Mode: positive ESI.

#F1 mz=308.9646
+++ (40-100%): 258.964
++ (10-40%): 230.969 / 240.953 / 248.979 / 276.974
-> Reads as inorganic or metal-containing ion. Confidence 0.65. Eluted at 1.4 min.

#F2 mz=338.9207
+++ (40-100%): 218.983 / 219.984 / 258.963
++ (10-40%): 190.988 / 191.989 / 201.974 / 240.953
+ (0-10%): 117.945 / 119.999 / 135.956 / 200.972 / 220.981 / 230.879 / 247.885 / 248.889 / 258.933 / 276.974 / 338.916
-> Reads as inorganic or metal-containing ion. Confidence 0.80. Eluted at 1.5 min.

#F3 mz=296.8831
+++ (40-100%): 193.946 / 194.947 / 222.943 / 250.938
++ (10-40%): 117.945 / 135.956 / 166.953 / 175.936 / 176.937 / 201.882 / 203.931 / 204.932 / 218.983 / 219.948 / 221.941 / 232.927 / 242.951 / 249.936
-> Reads as inorganic or metal-containing ion. Confidence 0.65. Eluted at 1.5 min.

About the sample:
Source: Sorghum bicolor
Mass spectrometer: Orbitrap Fusion
Preparation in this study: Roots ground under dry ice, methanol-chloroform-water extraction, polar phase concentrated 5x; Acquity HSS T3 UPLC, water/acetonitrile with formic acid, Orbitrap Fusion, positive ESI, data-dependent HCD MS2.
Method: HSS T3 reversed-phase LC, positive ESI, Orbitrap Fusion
Material: root
Strain: accession PI56
Title: Sorghum Root Metabolomics
